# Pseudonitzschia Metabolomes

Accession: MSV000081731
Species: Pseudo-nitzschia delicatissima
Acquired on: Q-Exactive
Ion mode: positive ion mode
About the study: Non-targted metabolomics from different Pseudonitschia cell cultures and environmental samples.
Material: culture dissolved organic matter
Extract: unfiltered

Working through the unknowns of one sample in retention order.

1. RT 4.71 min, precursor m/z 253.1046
107.0468/100 [C5H8NaO+ loss of C6H10O4] 177.0887/22 [C9H14NaO2+ loss of C2H4O3]
193.0851/4 195.0993/9 [C9H16NaO3+ loss of C2H2O2]
253.1046/31 [precursor]
-> Best ion formula, uncertain: C11H18NaO5+. Estimated probability 0.83.

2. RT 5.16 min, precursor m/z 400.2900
87.0442/18 [C4H7O2+] 89.0598/100 [C4H9O2+]
101.0597/12 [C5H9O2+] 103.0393/9 [C4H7O3+]
103.0754/53 [C5H11O2+] 115.0754/7 [C6H11O2+]
117.0548/13 [C5H9O3+] 117.0913/12 [C6H13O2+]
131.0704/11 [C6H11O3+] 133.0860/57 [C6H13O3+]
145.0861/60 [C7H13O3+] 147.1018/27 [C7H15O3+]
161.1174/15 [C8H17O3+] 191.1276/11 [C9H19O4+]
205.1431/11 [C10H21O4+ loss of C8H21NO4] 225.0664/8
325.2218/8 [C15H33O7+ loss of C3H9NO] 383.2679/18
-> C18H42NO8+; most likely C18H38O8 as [M+NH4]+. No structure assigned. Likely class: Organooxygen compounds. Estimated probability 0.82.

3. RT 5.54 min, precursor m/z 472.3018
100.1121/22 [C6H14N+] 110.0602/9 [C6H8NO+]
111.0440/10 [C6H7O2+] 128.0707/15 [C6H10NO2+]
182.0814/53 [C9H12NO3+] 182.1541/21 [C11H20NO+]
209.1646/6 [C12H21N2O+] 210.1491/100 [C12H20NO2+]
214.1077/16 [C10H16NO4+] 227.1756/7 [C12H23N2O2+]
228.1603/12 [C12H22NO3+] 242.1754/18 [C13H24NO3+]
259.2014/25 [C13H27N2O3+] 313.2118/12 [C16H29N2O4+ loss of C7H13NO3]
337.2122/21 [C18H29N2O4+ loss of C5H13NO3] 369.2390/23 [C19H33N2O5+ loss of C4H9NO2]
440.2758/24 [C22H38N3O6+ loss of CH4O] 472.3036/44 [precursor]
-> Best ion formula, uncertain: C23H42N3O7+. Estimated probability 0.77.
Possible structures for C23H41N3O7 [M+H]+ (probability): CCCC1C(CC(=O)O)N1CCN(CC=O)CCC(C)C(CCNCC(=O)O)CCC(=O)O (18%); none of these (82%)

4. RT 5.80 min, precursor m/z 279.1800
85.0649/3 87.0442/30 [C4H7O2+ loss of C9H20O4]
137.0599/14 [C8H9O2+ loss of C5H18O4] 145.0861/100 [C7H13O3+ loss of C6H14O3]
163.0755/4 175.1121/6 [C12H15O+ loss of CH12O5]
177.0914/3 193.1225/7 [C12H17O2+ loss of CH10O4]
195.1019/4 201.1277/3
205.0863/4 223.0965/4
233.1545/3 261.1488/4
-> C13H27O6+; most likely C13H26O6 as [M+H]+. No structure assigned. Estimated probability 0.85.

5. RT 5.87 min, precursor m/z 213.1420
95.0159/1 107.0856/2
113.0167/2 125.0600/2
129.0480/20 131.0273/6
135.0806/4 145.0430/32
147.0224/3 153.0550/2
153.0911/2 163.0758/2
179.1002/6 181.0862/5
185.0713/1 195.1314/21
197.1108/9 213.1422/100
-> Precursor loses H2O to 195.1314. Small ions: 107.0856 C8H11+.

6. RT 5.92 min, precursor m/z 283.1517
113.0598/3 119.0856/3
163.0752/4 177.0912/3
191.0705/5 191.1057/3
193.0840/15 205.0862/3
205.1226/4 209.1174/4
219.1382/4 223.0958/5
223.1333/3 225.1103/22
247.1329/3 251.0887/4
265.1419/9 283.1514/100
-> Precursor loses H2O to 265.1419. Small ions: 119.0856 C9H11+, 113.0598 C6H9O2+. Formula candidates: C13H24NaO5+ (68% of fragment height).

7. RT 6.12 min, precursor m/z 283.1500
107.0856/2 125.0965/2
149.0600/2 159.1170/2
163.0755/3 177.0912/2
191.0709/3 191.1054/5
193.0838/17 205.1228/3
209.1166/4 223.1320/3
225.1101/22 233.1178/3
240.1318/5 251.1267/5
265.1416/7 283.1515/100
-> Small ions: 159.1170 C12H15+, 107.0856 C8H11+.

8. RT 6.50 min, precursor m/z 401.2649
96.0809/53 [C6H10N+] 97.0648/6 [C6H9O+]
114.0915/100 [C6H12NO+] 129.0911/50 [C7H13O2+]
146.1177/10 [C7H16NO2+] 178.1228/16 [C11H16NO+]
180.1385/9 [C11H18NO+] 206.1178/50 [C12H16NO2+ loss of C8H21NO4]
224.1285/76 [C12H18NO3+ loss of C8H19NO3] 228.1597/21 [C12H22NO3+ loss of C8H15NO3]
256.1544/94 [C13H22NO4+ loss of C7H15NO2] 401.2649/55 [precursor]
-> Tentatively COC(=O)CCCCCNC(=O)CCCCC(=O)NCCCCCC(=O)OC (C20H36N2O6, [M+H]+). Likely class: Fatty Acyls. Estimated probability 0.63.
Possible structures for C20H36N2O6 [M+H]+ (probability): COC(=O)CCCCCNC(=O)CCCCC(=O)NCCCCCC(=O)OC (63%); none of these (37%)

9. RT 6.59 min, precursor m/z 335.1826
109.0650/5 [C7H9O+] 113.0597/3 [C6H9O2+]
121.1014/5 [C9H13+] 133.1011/3 [C10H13+]
171.1170/3 [C13H15+ loss of C4H13NaO5] 173.0964/6 [C12H13O+ loss of C5H15NaO4]
187.1113/5 189.1283/5 [C13H17O+ loss of C4H11NaO4]
215.1066/6 [C14H15O2+ loss of C3H13NaO3] 229.1224/5 [C15H17O2+ loss of C2H11NaO3]
243.1013/5 243.1384/5 [C16H19O2+ loss of CH9NaO3]
257.1177/5 303.1582/7 [C16H24NaO4+ loss of CH4O]
317.1378/6 317.1749/7
317.2094/4 335.1832/100 [precursor]
-> Best ion formula, uncertain: C17H28NaO5+. Estimated probability 0.69.
Possible structures for C17H28O5 [M+Na]+ (probability): Arteether, CCOC1OC2OC3(C)CCC4C(C)CCC(C1C)C24OO3 (25%); none of these (75%)

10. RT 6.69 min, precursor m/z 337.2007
97.0650/8 [C6H9O+] 109.0649/10 [C7H9O+]
123.0809/13 [C8H11O+] 151.0755/100 [C9H11O2+ loss of C10H18O3]
159.1170/10 [C12H15+ loss of C7H14O5] 161.0965/11 [C11H13O+ loss of C8H16O4]
175.1117/9 [C12H15O+ loss of C7H14O4] 189.1277/24 [C13H17O+ loss of C6H12O4]
190.1363/11 [C13H18O+•] 203.1069/9 [C13H15O2+ loss of C6H14O3]
207.1004/10 207.1381/46 [C13H19O2+ loss of C6H10O3]
231.1019/8 249.1116/10 [C14H17O4+ loss of C5H12O]
259.1327/9 [C16H19O3+ loss of C3H10O2] 277.1796/71 [C17H25O3+ loss of C2H4O2]
305.1742/71 [C18H25O4+ loss of CH4O] 337.2003/59 [precursor]
-> Best ion formula, uncertain: C19H29O5+. Estimated probability 0.79.

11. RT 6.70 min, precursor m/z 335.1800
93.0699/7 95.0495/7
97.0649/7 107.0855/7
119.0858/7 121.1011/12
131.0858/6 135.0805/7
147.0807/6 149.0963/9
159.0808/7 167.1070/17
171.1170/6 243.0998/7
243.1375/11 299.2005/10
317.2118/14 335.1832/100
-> Small ions: 171.1170 C13H15+, 149.0963 C10H13O+, 135.0805 C9H11O+, 131.0858 C10H11+, 121.1011 C9H13+, 119.0858 C9H11+, 107.0855 C8H11+, 97.0649 C6H9O+, 95.0495 C6H7O+, 93.0699 C7H9+.

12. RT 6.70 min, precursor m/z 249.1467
95.0492/3 [C6H7O+ loss of C7H15NaO2] 105.0699/4 [C8H9+ loss of C5H13NaO3]
109.0650/3 [C7H9O+ loss of C6H13NaO2] 119.0855/4 [C9H11+ loss of C4H11NaO3]
133.0652/4 [C9H9O+ loss of C4H13NaO2] 145.1010/4 [C11H13+ loss of C2H9NaO3]
147.0808/6 [C10H11O+ loss of C3H11NaO2] 149.0962/3 [C10H13O+ loss of C3H9NaO2]
151.0756/4 [C9H11O2+ loss of C4H11NaO] 175.0755/6
185.1326/3 189.0907/4
189.1278/5 [C13H17O+ loss of H5NaO2] 193.0861/14
195.1169/4 213.1275/13
231.1381/9 249.1467/100 [precursor]
-> C13H22NaO3+; most likely C13H22O3 as [M+Na]+. No structure assigned. Another ion of the same compound would help confirm this. Estimated probability 0.86.

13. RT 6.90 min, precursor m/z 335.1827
95.0855/2 [C7H11+] 109.0648/2 [C7H9O+]
119.0858/2 [C9H11+] 121.1014/2 [C9H13+]
123.0808/2 [C8H11O+] 145.1014/2 [C11H13+ loss of C6H15NaO5]
160.0760/3 173.1330/2 [C13H17+ loss of C4H11NaO5]
188.0711/2 202.0862/2
229.1228/2 [C15H17O2+ loss of C2H11NaO3] 237.1095/3 [C11H18NaO4+ loss of C6H10O]
263.1252/12 [C13H20NaO4+ loss of C4H8O] 275.1279/2
277.1408/4 [C14H22NaO4+ loss of C3H6O] 317.1747/2
317.2108/2 335.1833/100 [precursor]
-> Best ion formula, uncertain: C17H28NaO5+. Estimated probability 0.87.
Possible structures for C17H28O5 [M+Na]+ (probability): Arteether, CCOC1OC2OC3(C)CCC4C(C)CCC(C1C)C24OO3 (25%); none of these (75%)

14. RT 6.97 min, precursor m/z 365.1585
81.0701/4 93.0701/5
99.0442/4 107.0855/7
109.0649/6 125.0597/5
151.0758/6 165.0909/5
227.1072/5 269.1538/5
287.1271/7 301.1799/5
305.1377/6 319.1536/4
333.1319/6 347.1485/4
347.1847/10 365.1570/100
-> Precursor loses H2O to 347.1485, CH4O to 333.1319, CH2O2 to 319.1536, C2H4O2 to 305.1377. Small ions: 151.0758 C9H11O2+, 125.0597 C7H9O2+, 109.0649 C7H9O+, 107.0855 C8H11+, 99.0442 C5H7O2+, 93.0701 C7H9+, 81.0701 C6H9+.

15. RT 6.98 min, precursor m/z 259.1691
91.0542/18 [C7H7+ loss of C10H16O2] 105.0699/22 [C8H9+ loss of C9H14O2]
117.0700/49 [C9H9+ loss of C8H14O2] 129.0700/24 [C10H9+ loss of C7H14O2]
131.0858/47 [C10H11+ loss of C7H12O2] 143.0857/53 [C11H11+ loss of C6H12O2]
145.1015/26 [C11H13+ loss of C6H10O2] 157.1017/30 [C12H13+ loss of C5H10O2]
183.1169/28 [C14H15+ loss of C3H8O2] 185.0970/18 [C13H13O+ loss of C4H10O]
185.1327/68 [C14H17+ loss of C3H6O2] 199.1488/25 [C15H19+ loss of C2H4O2]
209.1331/29 [C16H17+ loss of CH6O2] 217.0862/100
226.9343/44 227.1434/51 [C16H19O+ loss of CH4O]
240.9497/31 259.1705/79 [precursor]
-> Composition C17H23O2+; not identified further. Estimated probability 1.00.

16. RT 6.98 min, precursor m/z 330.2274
79.0543/42 [C6H7+] 81.0701/100 [C6H9+]
91.0543/39 [C7H7+] 93.0701/52 [C7H9+]
107.0856/40 [C8H11+] 109.0650/35 [C7H9O+]
115.0757/42 [C6H11O2+] 117.0700/35 [C9H9+]
129.0547/38 [C6H9O3+] 131.0857/40 [C10H11+ loss of C7H21NO5]
135.0806/60 [C9H11O+ loss of C8H21NO4] 143.0860/32 [C11H11+ loss of C6H21NO5]
153.0912/76 [C9H13O2+ loss of C8H19NO3] 161.0961/37 [C11H13O+ loss of C6H19NO4]
185.1178/33 [C10H17O3+ loss of C7H15NO2] 221.1179/56
281.1378/39 289.1410/31
-> C17H32NO5+; most likely C17H28O5 as [M+NH4]+. No structure assigned. A better scan would help confirm this. Estimated probability 0.86.

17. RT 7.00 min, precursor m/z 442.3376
99.0805/3 115.0754/6 [C6H11O2+]
117.0911/100 [C6H13O2+] 131.0704/17 [C6H11O3+]
145.0860/5 [C7H13O3+] 175.1331/39 [C9H19O3+]
233.1751/11 [C12H25O4+] 251.1854/5 [C12H27O5+ loss of C9H21NO3]
425.3120/12 [C21H45O8+ loss of NH3]
-> Likely PPG (7), CC(O)COC(C)COC(C)COC(C)COC(C)COC(C)COC(C)CO (C21H44O8, [M+NH4]+). Estimated probability 0.75.
Possible structures for C21H44O8 [M+NH4]+ (probability): PPG (7), CC(O)COC(C)COC(C)COC(C)COC(C)COC(C)COC(C)CO (75%); CC(O)COCC(C)OCC(C)OCC(C)OCC(C)OCC(C)OCC(C)O (4%); none of these (21%)

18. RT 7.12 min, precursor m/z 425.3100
115.0752/9 [C6H11O2+] 117.0549/23 [C5H9O3+]
117.0911/100 [C6H13O2+] 123.0807/10 [C8H11O+]
131.0705/35 [C6H11O3+] 145.0857/9 [C7H13O3+]
147.0799/8 [C10H11O+] 175.1332/25 [C9H19O3+]
185.0965/10 [C13H13O+] 189.0916/8 [C12H13O2+]
221.1177/10 [C13H17O3+] 243.1385/9
287.1289/10 315.1248/8
329.1390/9 347.1508/18
375.1422/10 393.1547/8
-> Likely PPG (7), CC(O)COC(C)COC(C)COC(C)COC(C)COC(C)COC(C)CO (C21H44O8, [M+H]+). Estimated probability 0.79.
Possible structures for C21H44O8 [M+H]+ (probability): PPG (7), CC(O)COC(C)COC(C)COC(C)COC(C)COC(C)COC(C)CO (79%); none of these (21%)

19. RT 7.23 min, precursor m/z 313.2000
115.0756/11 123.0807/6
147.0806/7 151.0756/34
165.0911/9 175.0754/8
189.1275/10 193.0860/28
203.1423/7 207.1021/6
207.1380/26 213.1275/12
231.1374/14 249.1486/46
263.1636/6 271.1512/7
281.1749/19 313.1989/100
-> Precursor loses CH4O to 281.1749. Formula candidates: C17H29O5+ (72% of fragment height). If C17H29O5+: peaks explained: 281.1749 C16H25O4+, 263.1636 C16H23O3+, 249.1486 C15H21O3+, 231.1374 C15H19O2+, 213.1275 C15H17O+, 207.1380 C13H19O2+, 203.1423 C14H19O+, 165.0911 C10H13O2+, 151.0756 C9H11O2+, 147.0806 C10H11O+, 123.0807 C8H11O+, 115.0756 C6H11O2+.

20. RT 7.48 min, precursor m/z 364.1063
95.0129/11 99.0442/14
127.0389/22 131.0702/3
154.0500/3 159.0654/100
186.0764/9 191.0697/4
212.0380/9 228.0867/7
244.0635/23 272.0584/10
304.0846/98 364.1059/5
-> Precursor loses C2H4O2 to 304.0846. Formula candidates: C14H22NO8S+ (85% of fragment height); C17H19ClN3O4+ (82% of fragment height). If C14H22NO8S+: fragments: 304.0846 C12H18NO6S+, 272.0584 C11H14NO5S+, 244.0635 C10H14NO4S+, 228.0867 C10H14NO5+, 212.0380 C9H10NO3S+, 186.0764 C8H12NO4+, 159.0654 C7H11O4+, 127.0389 C6H7O3+, 99.0442 C5H7O2+, 95.0129 C5H3O2+.

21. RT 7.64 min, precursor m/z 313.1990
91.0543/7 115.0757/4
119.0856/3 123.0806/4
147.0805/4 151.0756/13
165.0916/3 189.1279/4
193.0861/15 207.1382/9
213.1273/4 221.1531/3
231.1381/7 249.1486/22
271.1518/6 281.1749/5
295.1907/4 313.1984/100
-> Precursor loses C3H6 to 271.1518. Small ions: 119.0856 C9H11+, 115.0757 C6H11O2+, 91.0543 C7H7+. Possible markers: 91.0543 (benzyl or tropylium).

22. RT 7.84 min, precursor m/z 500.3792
83.0860/4 [C6H11+] 89.0597/8 [C4H9O2+]
99.0806/5 [C6H11O+] 103.0756/7 [C5H11O2+]
115.0755/14 [C6H11O2+] 117.0548/18 [C5H9O3+]
117.0911/100 [C6H13O2+] 131.0704/83 [C6H11O3+]
133.0861/5 [C6H13O3+] 145.0859/14 [C7H13O3+]
175.0968/7 [C8H15O4+] 175.1330/39 [C9H19O3+]
233.1750/18 [C12H25O4+] 251.1861/5 [C12H27O5+]
447.3480/14 483.3535/5 [C24H51O9+ loss of NH3]
-> [M+NH4]+ of C24H50O9; probably PPG (8), CC(O)COC(C)COC(C)COC(C)COC(C)COC(C)COC(C)COC(C)CO or a near isomer. Likely class: Organooxygen compounds. Estimated probability 0.78.
Possible structures for C24H50O9 [M+NH4]+ (probability): PPG (8), CC(O)COC(C)COC(C)COC(C)COC(C)COC(C)COC(C)COC(C)CO (22%); OCCCOCCCOCCCOCCCOCCCOCCCOCCCOCCCO (10%); none of these (68%)

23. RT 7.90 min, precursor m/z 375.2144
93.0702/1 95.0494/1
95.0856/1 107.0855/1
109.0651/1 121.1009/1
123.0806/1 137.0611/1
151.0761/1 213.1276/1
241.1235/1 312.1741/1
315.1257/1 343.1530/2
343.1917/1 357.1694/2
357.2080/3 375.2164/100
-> Best ion formula, uncertain: C20H32NaO5+.

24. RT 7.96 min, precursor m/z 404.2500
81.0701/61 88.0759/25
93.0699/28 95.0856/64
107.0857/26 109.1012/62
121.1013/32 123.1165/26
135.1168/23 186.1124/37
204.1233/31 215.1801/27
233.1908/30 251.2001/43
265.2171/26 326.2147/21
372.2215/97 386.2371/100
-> Small ions: 135.1168 C10H15+, 123.1165 C9H15+, 121.1013 C9H13+, 109.1012 C8H13+, 107.0857 C8H11+, 95.0856 C7H11+, 93.0699 C7H9+, 88.0759 C4H10NO+, 81.0701 C6H9+.

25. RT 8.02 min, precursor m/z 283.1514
95.0856/5 [C7H11+ loss of C6H13NaO5] 107.0858/7 [C8H11+ loss of C5H13NaO5]
121.1012/8 [C9H13+ loss of C4H11NaO5] 131.0853/5 [C10H11+ loss of C3H13NaO5]
145.1013/15 [C11H13+ loss of C2H11NaO5] 149.0595/7 [C9H9O2+ loss of C4H15NaO3]
151.1121/6 [C10H15O+ loss of C3H9NaO4] 159.1166/7 [C12H15+ loss of CH9NaO5]
163.1113/7 [C11H15O+ loss of C2H9NaO4] 177.0915/7 [C11H13O2+ loss of C2H11NaO3]
187.1481/23 191.1065/7 [C12H15O2+ loss of CH9NaO3]
205.1222/7 [C13H17O2+ loss of H7NaO3] 205.1593/14
223.1329/7 [C13H19O3+ loss of H5NaO2] 233.1537/32
265.1795/11 283.1516/100 [precursor]
-> Best ion formula, uncertain: C13H24NaO5+. Another ion of the same compound would help confirm this. Estimated probability 0.82.
